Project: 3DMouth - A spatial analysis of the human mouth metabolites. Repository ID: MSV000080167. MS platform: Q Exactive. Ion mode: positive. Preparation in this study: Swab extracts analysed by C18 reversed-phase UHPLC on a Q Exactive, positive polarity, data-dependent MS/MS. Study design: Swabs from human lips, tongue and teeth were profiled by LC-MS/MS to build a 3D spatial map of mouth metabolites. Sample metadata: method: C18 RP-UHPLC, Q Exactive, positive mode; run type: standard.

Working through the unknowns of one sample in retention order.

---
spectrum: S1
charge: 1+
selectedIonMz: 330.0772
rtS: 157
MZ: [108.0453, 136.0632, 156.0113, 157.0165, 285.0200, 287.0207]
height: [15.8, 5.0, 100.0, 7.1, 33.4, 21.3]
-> Precursor loses C2H7N to 285.0200. Tentative formulas, best first: C12H16N3O6S+, score 0.27.

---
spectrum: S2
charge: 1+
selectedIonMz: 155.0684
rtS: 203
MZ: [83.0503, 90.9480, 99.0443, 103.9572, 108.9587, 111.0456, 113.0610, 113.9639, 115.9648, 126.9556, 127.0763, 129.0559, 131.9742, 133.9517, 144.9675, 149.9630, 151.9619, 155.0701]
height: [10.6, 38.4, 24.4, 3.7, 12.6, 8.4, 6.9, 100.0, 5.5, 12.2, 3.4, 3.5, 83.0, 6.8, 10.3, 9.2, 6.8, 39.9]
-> Likely inorganic or metal-containing ion. A better scan would help confirm this. Confidence 0.77.

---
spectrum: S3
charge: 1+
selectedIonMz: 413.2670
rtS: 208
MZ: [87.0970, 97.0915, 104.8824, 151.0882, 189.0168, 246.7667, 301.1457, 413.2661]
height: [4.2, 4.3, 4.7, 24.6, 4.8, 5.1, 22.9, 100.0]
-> Tentative composition C24H38NaO4+.

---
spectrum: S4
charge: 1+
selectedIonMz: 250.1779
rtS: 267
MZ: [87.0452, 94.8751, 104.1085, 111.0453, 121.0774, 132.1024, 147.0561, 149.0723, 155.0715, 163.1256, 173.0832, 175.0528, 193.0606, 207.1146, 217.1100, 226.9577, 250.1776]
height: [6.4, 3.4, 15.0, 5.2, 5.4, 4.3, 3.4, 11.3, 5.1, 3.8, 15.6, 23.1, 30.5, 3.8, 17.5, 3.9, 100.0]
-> The ion is C13H25NNaO2+. This ion alone may not settle the call.

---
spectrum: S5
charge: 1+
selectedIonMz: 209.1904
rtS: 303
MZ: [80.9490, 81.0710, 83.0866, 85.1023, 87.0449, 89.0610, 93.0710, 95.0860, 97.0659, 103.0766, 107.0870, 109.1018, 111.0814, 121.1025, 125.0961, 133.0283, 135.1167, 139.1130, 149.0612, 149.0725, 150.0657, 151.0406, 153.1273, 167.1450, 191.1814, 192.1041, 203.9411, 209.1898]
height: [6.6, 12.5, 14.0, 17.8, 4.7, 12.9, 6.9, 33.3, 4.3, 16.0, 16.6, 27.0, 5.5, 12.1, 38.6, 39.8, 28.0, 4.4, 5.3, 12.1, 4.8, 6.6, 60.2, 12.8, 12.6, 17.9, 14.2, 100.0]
label: [null, "C6H9+", "C6H11+", "C6H13+", null, null, "C7H9+", "C7H11+", "C6H9O+", null, "C8H11+", "C8H13+", "C7H11O+ loss of C7H14", "C9H13+ loss of C5H12O", "C8H13O+ loss of C6H12", null, "C10H15+ loss of C4H10O", "C9H15O+ loss of C5H10", null, null, null, null, "C10H17O+ loss of C4H8", "C11H19O+ loss of C3H6", "C14H23+ loss of H2O", null, null, "precursor"]
-> The ion is C14H25O+. Confidence 1.00.
Ranked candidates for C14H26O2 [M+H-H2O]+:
- 2,4,7,9-Tetramethyl-5-decyne-4,7-diol, CC(C)CC(C)(O)C#CC(C)(O)CC(C)C (30%)
- something else (70%)

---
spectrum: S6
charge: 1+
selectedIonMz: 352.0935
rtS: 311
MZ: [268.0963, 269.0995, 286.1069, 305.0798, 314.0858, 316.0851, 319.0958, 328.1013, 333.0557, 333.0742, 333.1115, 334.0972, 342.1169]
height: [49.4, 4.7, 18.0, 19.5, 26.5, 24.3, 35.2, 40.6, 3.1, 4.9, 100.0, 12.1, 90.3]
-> Tentative composition C18H19KNO4+. This ion alone may not settle the call. Some main peaks are unassigned, so the spectrum may be mixed.

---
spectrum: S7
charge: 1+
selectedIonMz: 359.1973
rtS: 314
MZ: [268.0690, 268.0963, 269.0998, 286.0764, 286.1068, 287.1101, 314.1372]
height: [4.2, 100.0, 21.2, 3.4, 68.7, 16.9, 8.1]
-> Tentative composition C20H27N2O4+. Some main peaks are unassigned, so the spectrum may be mixed.

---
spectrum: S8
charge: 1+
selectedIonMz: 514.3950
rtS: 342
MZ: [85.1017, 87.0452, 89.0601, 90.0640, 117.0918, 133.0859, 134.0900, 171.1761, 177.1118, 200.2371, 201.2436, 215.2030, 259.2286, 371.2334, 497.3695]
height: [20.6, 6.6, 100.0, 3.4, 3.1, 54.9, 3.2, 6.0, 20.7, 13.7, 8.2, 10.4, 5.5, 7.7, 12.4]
label: ["C6H13+", "C4H7O2+", "C4H9O2+", null, null, "C6H13O3+", null, "C11H23O+", "C8H17O4+", "C13H30N+", null, "C13H27O2+", "C15H31O3+", "C16H35O9+", "C25H53O9+ loss of NH3"]
-> Tentatively CCCCCCCCCOCCOCCOCCOCCOCCOCCOCCOCCO (C25H52O9, [M+NH4]+). Class: Organooxygen compounds. Confidence 0.64.
Ranked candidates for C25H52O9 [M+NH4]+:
- CCCCCCCCCOCCOCCOCCOCCOCCOCCOCCOCCO (64%)
- something else (36%)

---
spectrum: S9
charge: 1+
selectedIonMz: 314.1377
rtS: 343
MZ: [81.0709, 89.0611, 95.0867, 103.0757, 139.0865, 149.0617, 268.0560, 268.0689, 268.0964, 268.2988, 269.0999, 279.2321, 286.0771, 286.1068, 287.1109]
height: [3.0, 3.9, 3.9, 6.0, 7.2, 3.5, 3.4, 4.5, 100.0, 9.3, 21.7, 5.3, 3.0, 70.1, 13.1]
label: [null, null, null, "C5H11O2+", null, null, null, null, "C16H14NO3+ loss of C2H6O", null, null, null, null, "C16H16NO4+ loss of C2H4", null]
-> Likely Coumarin 314, CCOC(=O)c1cc2cc3c4c(c2oc1=O)CCCN4CCC3 (C18H19NO4, [M+H]+). Confidence 0.73.
Ranked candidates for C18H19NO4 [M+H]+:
- Coumarin 314, CCOC(=O)c1cc2cc3c4c(c2oc1=O)CCCN4CCC3 (73%)
- something else (27%)

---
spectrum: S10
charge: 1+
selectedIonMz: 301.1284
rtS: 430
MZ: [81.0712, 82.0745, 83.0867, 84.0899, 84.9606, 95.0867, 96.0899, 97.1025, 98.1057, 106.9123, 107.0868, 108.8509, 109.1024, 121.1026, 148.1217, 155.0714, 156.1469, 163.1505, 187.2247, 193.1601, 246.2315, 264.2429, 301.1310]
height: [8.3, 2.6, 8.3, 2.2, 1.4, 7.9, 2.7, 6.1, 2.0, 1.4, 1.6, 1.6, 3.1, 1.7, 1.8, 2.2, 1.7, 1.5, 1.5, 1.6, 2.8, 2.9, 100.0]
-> By mass alone: 163.1505 C12H19+, 121.1026 C9H13+, 109.1024 C8H13+, 107.0868 C8H11+, 97.1025 C7H13+, 95.0867 C7H11+, 83.0867 C6H11+, 81.0712 C6H9+. Tentative formulas, best first: C14H21O7+, score 0.38.

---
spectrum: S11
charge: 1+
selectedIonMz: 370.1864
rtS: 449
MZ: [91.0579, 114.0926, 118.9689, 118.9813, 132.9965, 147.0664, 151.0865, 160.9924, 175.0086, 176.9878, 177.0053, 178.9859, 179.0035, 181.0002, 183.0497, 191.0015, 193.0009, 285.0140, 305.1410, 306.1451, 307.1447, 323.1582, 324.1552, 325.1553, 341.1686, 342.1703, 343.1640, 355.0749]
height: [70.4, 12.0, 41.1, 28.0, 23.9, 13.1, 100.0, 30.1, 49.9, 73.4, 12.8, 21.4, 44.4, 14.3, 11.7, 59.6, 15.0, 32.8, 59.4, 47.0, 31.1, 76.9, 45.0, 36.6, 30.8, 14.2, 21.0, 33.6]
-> No confident match or formula.

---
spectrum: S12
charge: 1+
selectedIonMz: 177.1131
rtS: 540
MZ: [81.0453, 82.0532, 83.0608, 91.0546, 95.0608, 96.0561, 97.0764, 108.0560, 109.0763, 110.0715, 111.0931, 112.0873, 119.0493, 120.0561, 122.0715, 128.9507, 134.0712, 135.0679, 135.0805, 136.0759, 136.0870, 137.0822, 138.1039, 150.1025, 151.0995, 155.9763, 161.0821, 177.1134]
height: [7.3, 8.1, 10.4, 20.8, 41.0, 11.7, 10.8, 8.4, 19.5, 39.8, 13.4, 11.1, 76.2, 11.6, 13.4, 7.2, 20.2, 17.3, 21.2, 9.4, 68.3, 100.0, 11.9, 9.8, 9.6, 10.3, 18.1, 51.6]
label: ["C4H5N2+ loss of C5H8N2", null, "C4H7N2+ loss of C5H6N2", "C7H7+ loss of C2H6N4", "C5H7N2+ loss of C4H6N2", "C4H6N3+ loss of C5H7N", "C5H9N2+ loss of C4H4N2", "C5H6N3+ loss of C4H7N", "C6H9N2+ loss of C3H4N2", "C5H8N3+ loss of C4H5N", "C6H11N2+ loss of C3H2N2", "C5H10N3+ loss of C4H3N", null, "C6H6N3+ loss of C3H7N", "C6H8N3+ loss of C3H5N", null, "C7H8N3+ loss of C2H5N", "C6H7N4+ loss of C3H6", null, null, "C7H10N3+ loss of C2H3N", "C6H9N4+ loss of C3H4", "C7H12N3+ loss of C2HN", "C8H12N3+ loss of HCN", "C7H11N4+ loss of C2H2", null, "C8H9N4+ loss of CH4", "precursor"]
-> Tentative composition C9H13N4+. Confidence 0.85.

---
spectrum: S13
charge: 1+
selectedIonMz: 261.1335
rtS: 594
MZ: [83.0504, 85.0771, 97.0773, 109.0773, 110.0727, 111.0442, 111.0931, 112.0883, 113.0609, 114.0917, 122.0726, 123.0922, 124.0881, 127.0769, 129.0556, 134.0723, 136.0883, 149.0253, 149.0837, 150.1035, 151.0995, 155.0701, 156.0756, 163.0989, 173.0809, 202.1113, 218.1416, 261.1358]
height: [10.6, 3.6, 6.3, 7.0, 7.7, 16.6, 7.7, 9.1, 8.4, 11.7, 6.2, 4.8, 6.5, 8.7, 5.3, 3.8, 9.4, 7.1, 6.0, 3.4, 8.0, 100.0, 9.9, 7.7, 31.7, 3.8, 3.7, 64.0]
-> Likely magnesium adduct ion: MgC12H19N3O2+. Confidence 0.65.

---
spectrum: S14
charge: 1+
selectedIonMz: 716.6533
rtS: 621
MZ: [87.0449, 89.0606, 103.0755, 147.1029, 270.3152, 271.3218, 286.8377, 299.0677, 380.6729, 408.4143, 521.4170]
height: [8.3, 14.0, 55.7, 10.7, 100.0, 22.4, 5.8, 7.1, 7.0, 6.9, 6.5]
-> By mass alone: 89.0606 C4H9O2+, 87.0449 C4H7O2+. Tentative formulas, best first: C46H86NO4+, score 0.48.

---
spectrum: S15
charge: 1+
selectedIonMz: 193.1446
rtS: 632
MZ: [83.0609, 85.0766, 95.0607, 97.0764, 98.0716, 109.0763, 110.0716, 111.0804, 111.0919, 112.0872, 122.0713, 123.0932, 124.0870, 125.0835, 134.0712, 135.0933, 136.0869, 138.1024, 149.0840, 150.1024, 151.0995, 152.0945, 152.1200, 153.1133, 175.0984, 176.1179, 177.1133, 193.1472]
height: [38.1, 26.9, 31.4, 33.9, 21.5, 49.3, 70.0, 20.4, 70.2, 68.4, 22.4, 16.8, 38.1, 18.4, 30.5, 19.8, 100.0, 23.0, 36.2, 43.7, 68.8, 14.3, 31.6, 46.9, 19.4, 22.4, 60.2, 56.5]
label: ["C4H7N2+", "C4H9N2+", "C5H7N2+ loss of C5H10N2", "C5H9N2+ loss of C5H8N2", "C4H8N3+ loss of C6H9N", "C6H9N2+ loss of C4H8N2", "C5H8N3+ loss of C5H9N", null, "C6H11N2+ loss of C4H6N2", "C5H10N3+ loss of C5H7N", "C6H8N3+ loss of C4H9N", "C7H11N2+ loss of C3H6N2", "C6H10N3+ loss of C4H7N", "C5H9N4+ loss of C5H8", "C7H8N3+ loss of C3H9N", "C8H11N2+ loss of C2H6N2", "C7H10N3+ loss of C3H7N", "C7H12N3+ loss of C3H5N", "C7H9N4+ loss of C3H8", "C8H12N3+ loss of C2H5N", "C7H11N4+ loss of C3H6", null, "C8H14N3+ loss of C2H3N", "C7H13N4+ loss of C3H4", null, "C10H14N3+ loss of NH3", null, "precursor"]
-> Tentative composition C10H17N4+. A better scan would help confirm this. Confidence 0.79.

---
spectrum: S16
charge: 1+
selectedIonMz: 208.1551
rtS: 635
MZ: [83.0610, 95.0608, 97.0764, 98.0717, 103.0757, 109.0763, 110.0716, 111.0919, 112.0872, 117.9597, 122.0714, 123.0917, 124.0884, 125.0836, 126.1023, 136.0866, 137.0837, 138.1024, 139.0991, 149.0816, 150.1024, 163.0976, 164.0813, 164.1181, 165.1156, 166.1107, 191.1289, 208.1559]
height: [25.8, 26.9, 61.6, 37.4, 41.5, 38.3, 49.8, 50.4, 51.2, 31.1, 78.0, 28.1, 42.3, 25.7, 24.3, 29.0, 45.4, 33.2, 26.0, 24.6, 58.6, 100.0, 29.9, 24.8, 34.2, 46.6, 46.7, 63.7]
label: ["C4H7N2+", "C5H7N2+", "C5H9N2+", "C4H8N3+", null, "C6H9N2+ loss of C4H9N3", "C5H8N3+ loss of C5H10N2", "C6H11N2+ loss of C4H7N3", "C5H10N3+ loss of C5H8N2", null, "C6H8N3+ loss of C4H10N2", "C7H11N2+ loss of C3H7N3", "C6H10N3+ loss of C4H8N2", "C5H9N4+ loss of C5H9N", "C6H12N3+ loss of C4H6N2", "C7H10N3+ loss of C3H8N2", "C6H9N4+ loss of C4H9N", "C7H12N3+ loss of C3H6N2", "C6H11N4+ loss of C4H7N", "C7H9N4+ loss of C3H9N", "C8H12N3+ loss of C2H6N2", "C8H11N4+ loss of C2H7N", null, "C9H14N3+ loss of CH4N2", "C8H13N4+ loss of C2H5N", "C7H12N5+ loss of C3H6", "C10H15N4+ loss of NH3", "precursor"]
-> Tentative composition C10H18N5+. Confidence 0.77.

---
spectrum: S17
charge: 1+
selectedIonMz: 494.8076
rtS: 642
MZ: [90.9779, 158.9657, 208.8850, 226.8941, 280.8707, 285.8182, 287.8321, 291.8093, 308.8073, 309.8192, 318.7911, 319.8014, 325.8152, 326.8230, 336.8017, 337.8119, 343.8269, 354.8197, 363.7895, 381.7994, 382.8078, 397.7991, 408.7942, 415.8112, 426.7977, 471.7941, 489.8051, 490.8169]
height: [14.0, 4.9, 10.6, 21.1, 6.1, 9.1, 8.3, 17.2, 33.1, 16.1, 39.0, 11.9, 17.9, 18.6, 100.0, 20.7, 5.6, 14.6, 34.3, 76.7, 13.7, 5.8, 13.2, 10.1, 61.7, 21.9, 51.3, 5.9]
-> Likely inorganic or metal-containing ion. Confidence 0.80.
